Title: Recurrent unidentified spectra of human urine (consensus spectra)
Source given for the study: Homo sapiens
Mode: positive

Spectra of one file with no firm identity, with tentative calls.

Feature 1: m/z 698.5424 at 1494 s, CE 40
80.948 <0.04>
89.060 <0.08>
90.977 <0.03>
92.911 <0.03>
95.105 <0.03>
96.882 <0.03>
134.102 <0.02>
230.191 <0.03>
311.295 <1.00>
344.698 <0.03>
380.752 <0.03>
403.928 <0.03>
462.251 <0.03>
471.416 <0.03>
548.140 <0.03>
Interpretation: Likely formula C36H72O11 ([M+NH4]+, ion C36H76NO11+).
Chance of each structure for C36H72O11 [M+NH4]+: CCCCCCCCCCCCCCCCCC(=O)OCCOCCOCCOCCOCCOCCOCCOCCOCCO, p=46% | other, p=54%
Peak formulas, by exact mass: 89.060 C4H9O2+ | 311.295 C20H39O2+

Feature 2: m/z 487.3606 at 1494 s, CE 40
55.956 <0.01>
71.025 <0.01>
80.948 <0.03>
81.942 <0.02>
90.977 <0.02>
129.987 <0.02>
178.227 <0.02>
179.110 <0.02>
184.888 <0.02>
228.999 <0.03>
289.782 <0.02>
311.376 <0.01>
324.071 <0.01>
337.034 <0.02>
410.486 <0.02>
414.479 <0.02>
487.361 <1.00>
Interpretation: Composition C25H52NaO7+; not identified further. Another ion of the same compound would help confirm this.

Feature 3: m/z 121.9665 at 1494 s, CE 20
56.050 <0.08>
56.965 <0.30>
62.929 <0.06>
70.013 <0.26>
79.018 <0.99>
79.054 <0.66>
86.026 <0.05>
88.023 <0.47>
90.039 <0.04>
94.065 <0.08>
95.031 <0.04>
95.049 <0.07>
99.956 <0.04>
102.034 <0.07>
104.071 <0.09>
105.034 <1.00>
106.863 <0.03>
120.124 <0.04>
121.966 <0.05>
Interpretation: Not annotated.

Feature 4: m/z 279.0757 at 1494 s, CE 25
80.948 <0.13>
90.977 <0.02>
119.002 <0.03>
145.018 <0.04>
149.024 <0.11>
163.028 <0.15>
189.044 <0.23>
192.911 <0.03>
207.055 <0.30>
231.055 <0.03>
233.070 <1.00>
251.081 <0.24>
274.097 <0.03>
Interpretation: Likely metal adduct ion.

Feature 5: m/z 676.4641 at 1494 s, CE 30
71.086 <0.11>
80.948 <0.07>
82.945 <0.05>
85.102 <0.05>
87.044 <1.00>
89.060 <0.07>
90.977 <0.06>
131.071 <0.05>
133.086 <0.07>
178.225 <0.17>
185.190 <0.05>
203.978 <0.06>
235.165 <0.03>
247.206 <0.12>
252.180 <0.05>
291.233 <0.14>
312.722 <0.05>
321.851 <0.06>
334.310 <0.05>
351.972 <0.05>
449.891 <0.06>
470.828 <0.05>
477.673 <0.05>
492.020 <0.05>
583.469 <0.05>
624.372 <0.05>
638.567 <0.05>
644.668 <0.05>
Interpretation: Ion formula probably C35H66NO11+. Likely class: Phenol ethers.
Peak formulas, by exact mass: 71.086 C5H11+ | 85.102 C6H13+ | 87.044 C4H7O2+ | 89.060 C4H9O2+ | 131.071 C6H11O3+ | 133.086 C6H13O3+ | 185.190 C12H25O+ | 247.206 C17H27O+ | 291.233 C19H31O2+ | 334.310 C22H40NO+

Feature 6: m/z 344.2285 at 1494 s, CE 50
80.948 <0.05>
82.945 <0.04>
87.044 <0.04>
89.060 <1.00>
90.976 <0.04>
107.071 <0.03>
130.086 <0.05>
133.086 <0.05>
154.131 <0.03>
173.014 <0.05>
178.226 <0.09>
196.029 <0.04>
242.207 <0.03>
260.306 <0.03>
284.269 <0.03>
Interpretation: Likely heptaethylene glycol, OCCOCCOCCOCCOCCOCCOCCO (C14H30O8, [M+NH4]+). A better scan would help confirm this.
Chance of each structure for C14H30O8 [M+NH4]+: heptaethylene glycol, OCCOCCOCCOCCOCCOCCOCCO, p=81% | other, p=19%
Peak formulas, by exact mass: 89.060 C4H9O2+ from *CCOCCO | 133.086 C6H13O3+ from *CCOCCOCCO

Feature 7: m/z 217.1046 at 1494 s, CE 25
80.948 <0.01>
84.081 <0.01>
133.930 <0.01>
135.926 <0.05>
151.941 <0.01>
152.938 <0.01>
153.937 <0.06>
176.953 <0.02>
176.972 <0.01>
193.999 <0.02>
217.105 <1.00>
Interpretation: Likely inorganic or metal-containing ion.

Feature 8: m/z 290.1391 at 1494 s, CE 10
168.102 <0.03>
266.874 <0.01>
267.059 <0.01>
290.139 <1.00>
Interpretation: [M+H]+ of C16H19NO4; best candidate, uncertain: Benzoylecgonine, CN1C2CCC1C(C(=O)O)C(OC(=O)c1ccccc1)C2. Likely class: Benzene and substituted derivatives.
Chance of each structure for C16H19NO4 [M+H]+: Benzoylecgonine, CN1C2CCC1C(C(=O)O)C(OC(=O)c1ccccc1)C2, p=53% | Norcocaine, COC(=O)C1C2CCC(CC1OC(=O)c1ccccc1)N2, p=20% | other, p=27%
Peak formulas, by exact mass: 168.102 C9H14NO2+ (C7H6O2 lost) | 290.139 C16H20NO4+ precursor

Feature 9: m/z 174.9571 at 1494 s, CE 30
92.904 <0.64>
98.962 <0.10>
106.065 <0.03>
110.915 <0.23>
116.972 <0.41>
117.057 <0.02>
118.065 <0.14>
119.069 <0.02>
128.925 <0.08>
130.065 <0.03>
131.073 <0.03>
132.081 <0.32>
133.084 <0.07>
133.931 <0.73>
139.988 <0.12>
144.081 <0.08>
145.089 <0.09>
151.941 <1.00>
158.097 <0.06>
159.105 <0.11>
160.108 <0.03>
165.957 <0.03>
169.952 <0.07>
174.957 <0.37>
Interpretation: Likely inorganic or metal-containing ion.

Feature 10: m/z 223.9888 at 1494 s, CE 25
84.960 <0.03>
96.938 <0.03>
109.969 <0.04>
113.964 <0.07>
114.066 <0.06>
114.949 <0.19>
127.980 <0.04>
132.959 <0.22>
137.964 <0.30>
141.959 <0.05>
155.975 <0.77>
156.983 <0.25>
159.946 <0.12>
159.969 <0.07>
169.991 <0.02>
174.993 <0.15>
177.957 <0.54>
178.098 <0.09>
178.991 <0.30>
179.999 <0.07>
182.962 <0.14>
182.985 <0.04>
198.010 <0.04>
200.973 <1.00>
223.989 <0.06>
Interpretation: Likely inorganic or metal-containing ion.

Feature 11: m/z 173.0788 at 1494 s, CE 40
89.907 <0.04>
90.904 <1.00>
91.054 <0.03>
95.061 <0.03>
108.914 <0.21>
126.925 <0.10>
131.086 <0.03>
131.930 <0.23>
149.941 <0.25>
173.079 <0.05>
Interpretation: Likely inorganic or metal-containing ion.

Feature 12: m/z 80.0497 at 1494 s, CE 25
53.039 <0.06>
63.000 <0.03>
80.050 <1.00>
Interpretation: Ion formula probably C5H6N+.
Peak formulas, by exact mass: 53.039 C4H5+ (HCN lost) | 80.050 C5H6N+ precursor

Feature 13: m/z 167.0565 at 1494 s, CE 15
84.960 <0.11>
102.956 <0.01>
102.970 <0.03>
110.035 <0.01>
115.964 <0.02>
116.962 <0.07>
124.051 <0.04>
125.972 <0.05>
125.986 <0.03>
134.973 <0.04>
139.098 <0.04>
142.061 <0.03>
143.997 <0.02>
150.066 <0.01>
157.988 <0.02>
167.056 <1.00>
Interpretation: Ion formula probably C6H7N4O2+. This spectrum alone may not be enough to confirm it.

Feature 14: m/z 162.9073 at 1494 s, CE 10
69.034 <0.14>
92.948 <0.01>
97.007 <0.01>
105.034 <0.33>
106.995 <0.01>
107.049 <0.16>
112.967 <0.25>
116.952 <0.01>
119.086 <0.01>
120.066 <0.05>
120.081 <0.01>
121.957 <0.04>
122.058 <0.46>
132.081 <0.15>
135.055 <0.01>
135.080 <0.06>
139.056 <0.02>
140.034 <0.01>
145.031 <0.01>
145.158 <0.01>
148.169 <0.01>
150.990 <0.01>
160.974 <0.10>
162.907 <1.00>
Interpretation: Unassigned.

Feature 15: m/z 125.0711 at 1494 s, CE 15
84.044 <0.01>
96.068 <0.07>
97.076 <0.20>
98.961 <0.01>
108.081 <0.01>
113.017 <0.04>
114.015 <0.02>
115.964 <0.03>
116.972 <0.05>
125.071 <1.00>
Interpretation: Likely formula C6H8N2O ([M+H]+, ion C6H9N2O+).
Peak formulas, by exact mass: 97.076 C5H9N2+ (CO lost) | 125.071 C6H9N2O+ precursor
